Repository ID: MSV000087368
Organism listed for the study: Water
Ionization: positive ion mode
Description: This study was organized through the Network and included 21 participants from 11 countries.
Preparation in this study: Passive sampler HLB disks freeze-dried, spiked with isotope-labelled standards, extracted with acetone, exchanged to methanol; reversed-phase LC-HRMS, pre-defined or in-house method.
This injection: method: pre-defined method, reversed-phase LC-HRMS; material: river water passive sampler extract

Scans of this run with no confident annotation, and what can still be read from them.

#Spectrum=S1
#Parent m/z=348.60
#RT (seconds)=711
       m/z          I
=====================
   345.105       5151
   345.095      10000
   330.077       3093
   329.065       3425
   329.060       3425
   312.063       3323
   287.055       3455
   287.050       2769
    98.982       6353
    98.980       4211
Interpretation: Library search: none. No formula scored well.

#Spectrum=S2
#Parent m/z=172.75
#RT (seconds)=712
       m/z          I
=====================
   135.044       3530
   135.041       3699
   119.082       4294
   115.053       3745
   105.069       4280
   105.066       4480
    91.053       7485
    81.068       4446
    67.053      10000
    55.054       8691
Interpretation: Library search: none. No formula scored well.

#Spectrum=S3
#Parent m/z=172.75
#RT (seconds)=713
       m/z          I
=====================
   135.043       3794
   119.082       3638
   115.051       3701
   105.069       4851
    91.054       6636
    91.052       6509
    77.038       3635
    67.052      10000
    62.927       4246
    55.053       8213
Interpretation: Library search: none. No formula scored well.

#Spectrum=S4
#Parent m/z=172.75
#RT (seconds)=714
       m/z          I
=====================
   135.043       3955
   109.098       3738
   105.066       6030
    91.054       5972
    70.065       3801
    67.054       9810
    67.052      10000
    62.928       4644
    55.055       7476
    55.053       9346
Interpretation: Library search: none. No formula scored well.

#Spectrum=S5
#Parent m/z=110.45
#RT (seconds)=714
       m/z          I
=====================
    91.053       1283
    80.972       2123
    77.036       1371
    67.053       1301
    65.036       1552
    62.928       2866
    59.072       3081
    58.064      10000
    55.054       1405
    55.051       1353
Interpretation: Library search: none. No formula scored well.

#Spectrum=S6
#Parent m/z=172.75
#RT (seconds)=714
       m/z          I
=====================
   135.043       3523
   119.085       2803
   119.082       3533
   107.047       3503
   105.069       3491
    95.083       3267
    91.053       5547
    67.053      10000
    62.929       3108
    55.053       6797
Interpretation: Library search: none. No formula scored well.

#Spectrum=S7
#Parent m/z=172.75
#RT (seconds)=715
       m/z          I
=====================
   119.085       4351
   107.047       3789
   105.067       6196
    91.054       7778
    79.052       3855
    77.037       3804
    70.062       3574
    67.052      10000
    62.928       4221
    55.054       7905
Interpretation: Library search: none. No formula scored well.

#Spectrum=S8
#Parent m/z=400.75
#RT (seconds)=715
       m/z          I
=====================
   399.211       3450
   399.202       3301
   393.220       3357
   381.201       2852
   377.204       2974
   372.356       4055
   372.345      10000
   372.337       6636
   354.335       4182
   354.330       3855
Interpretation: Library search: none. No formula scored well.

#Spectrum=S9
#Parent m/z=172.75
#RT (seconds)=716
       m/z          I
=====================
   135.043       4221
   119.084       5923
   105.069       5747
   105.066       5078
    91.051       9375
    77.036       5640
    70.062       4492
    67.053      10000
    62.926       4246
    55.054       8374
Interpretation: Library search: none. No formula scored well.

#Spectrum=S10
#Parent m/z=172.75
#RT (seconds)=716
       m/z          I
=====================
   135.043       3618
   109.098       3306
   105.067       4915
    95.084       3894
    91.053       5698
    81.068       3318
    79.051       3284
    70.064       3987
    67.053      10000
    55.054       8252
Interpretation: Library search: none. No formula scored well.

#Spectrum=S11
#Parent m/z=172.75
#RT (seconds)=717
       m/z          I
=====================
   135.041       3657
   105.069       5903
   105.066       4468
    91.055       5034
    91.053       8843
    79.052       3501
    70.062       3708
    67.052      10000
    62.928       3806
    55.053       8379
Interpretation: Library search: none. No formula scored well.

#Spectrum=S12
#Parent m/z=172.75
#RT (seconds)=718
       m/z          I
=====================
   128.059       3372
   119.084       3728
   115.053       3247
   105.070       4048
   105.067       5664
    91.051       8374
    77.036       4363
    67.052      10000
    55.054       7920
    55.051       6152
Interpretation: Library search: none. No formula scored well.

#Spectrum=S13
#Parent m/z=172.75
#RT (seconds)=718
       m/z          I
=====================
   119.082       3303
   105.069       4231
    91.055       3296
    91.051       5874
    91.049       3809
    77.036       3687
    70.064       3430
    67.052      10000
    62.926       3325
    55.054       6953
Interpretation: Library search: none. No formula scored well.

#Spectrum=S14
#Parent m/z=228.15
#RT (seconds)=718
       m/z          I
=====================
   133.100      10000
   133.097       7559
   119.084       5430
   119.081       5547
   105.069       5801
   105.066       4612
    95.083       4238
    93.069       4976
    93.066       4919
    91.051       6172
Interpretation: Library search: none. No formula scored well.

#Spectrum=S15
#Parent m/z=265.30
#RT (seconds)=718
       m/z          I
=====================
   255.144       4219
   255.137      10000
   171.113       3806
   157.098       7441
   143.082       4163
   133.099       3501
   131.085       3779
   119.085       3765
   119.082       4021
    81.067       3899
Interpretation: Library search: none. No formula scored well.
